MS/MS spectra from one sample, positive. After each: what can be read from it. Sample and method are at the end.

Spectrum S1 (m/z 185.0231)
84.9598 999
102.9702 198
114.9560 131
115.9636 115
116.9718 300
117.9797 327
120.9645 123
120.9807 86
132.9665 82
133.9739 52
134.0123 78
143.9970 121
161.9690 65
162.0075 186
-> Reads as inorganic or metal-containing ion. It comes off at 17.2 min.

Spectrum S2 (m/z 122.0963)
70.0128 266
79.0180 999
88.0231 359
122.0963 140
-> Ion formula probably C8H12N+. This spectrum alone may not be enough to confirm it. Much of the strong signal is not assigned to this ion. It comes off at 17.8 min.

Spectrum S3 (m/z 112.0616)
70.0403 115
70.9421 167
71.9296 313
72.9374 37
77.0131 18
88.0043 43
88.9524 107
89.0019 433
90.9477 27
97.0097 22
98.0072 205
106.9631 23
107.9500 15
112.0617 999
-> Ion formula probably C3H6N5+. Much of the strong signal is not assigned to this ion. It comes off at 17.7 min.

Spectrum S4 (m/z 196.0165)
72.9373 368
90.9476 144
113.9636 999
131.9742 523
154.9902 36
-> Reads as inorganic or metal-containing ion. It comes off at 17.7 min.

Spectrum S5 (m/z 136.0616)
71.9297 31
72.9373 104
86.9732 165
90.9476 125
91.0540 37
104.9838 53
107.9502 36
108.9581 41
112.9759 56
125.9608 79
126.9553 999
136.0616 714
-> Composition C5H6N5+; not identified further. Much of the strong signal is not assigned to this ion. It comes off at 17.2 min.

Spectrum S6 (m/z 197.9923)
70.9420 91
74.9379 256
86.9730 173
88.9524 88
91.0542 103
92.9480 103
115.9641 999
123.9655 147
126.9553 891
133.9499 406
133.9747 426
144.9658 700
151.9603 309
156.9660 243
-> Reads as inorganic or metal-containing ion. It comes off at 17.2 min.

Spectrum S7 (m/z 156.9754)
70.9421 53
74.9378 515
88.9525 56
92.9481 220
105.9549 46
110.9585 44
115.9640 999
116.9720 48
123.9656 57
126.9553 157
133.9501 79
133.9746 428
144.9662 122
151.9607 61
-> Reads as inorganic or metal-containing ion. It comes off at 17.3 min.

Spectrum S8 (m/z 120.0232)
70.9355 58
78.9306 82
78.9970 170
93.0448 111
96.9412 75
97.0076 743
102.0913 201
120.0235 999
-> Unknown. It comes off at 17.6 min.

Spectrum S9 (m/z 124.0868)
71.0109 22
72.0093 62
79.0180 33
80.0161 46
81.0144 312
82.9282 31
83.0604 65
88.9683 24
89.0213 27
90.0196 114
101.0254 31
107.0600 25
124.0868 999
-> Ion formula probably C6H10N3+. It comes off at 17.3 min.

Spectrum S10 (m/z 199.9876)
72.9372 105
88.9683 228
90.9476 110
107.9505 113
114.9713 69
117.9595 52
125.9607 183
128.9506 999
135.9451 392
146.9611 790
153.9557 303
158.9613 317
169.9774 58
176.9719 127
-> Reads as inorganic or metal-containing ion. It comes off at 18.0 min.

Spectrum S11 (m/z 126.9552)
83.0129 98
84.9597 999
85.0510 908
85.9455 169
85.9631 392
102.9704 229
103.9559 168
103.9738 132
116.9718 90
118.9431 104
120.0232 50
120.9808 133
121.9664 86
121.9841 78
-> Reads as inorganic or metal-containing ion. It comes off at 17.3 min.

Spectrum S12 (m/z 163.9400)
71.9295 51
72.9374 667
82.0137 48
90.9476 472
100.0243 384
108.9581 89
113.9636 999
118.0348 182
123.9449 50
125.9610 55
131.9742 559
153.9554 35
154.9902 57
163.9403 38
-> Reads as inorganic or metal-containing ion. It comes off at 17.2 min.

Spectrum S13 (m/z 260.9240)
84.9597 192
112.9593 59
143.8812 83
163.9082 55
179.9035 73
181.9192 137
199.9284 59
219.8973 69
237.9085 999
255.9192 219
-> Reads as inorganic or metal-containing ion. It comes off at 17.6 min.

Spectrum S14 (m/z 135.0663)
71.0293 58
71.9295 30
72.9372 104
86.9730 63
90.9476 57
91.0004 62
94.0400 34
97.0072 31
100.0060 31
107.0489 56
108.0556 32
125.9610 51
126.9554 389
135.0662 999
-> Likely formula C6H6N4 ([M+H]+, ion C6H7N4+). It comes off at 17.3 min.

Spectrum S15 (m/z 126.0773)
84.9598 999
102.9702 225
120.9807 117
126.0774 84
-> Reads as inorganic or metal-containing ion. It comes off at 17.7 min.

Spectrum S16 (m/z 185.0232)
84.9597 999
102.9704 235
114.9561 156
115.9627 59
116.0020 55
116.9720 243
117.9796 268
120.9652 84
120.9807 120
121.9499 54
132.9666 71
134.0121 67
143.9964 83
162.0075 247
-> Reads as inorganic or metal-containing ion. It comes off at 17.7 min.

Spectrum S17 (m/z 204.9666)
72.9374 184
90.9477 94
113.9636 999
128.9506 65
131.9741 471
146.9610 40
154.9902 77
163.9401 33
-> Reads as inorganic or metal-containing ion. It comes off at 17.3 min.

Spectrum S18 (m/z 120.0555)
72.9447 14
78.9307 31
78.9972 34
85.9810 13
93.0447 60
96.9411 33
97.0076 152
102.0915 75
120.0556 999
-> Ion formula probably C6H6N3+. This spectrum alone may not be enough to confirm it. It comes off at 17.2 min.

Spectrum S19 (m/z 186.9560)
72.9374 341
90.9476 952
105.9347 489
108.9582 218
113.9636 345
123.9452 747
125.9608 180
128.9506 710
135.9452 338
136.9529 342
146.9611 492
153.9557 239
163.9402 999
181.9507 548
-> Reads as inorganic or metal-containing ion. It comes off at 17.5 min.

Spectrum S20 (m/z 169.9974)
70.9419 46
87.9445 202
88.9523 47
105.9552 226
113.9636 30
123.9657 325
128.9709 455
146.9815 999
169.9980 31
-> Reads as inorganic or metal-containing ion. It comes off at 17.7 min.

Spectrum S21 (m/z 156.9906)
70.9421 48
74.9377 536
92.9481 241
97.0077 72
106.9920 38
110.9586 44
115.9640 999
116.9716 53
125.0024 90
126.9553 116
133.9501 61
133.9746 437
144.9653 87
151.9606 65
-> Reads as inorganic or metal-containing ion. It comes off at 17.9 min.

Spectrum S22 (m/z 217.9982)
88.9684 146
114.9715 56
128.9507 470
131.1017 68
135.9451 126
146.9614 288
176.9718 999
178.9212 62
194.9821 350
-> Reads as inorganic or metal-containing ion. It comes off at 17.3 min.

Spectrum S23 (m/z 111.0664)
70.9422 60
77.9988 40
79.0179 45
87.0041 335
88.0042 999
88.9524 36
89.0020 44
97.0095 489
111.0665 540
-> Ion formula probably C4H7N4+. This spectrum alone may not be enough to confirm it. Much of the strong signal is not assigned to this ion. It comes off at 17.3 min.

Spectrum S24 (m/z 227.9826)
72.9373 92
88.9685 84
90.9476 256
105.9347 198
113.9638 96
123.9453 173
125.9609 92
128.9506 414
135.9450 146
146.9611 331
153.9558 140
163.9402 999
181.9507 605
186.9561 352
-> Reads as inorganic or metal-containing ion. It comes off at 17.7 min.

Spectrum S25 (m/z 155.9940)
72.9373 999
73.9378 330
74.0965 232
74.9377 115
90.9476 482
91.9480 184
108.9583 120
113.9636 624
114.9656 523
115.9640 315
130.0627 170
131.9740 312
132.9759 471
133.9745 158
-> Reads as inorganic or metal-containing ion. It comes off at 17.7 min.

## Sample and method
Instrument: Q Exactive
This injection: run type: standard; material: leucinostatin A and B authentic standard; method: Q Exactive, Scherzo column
Study: Fungal symbiont annotation validation
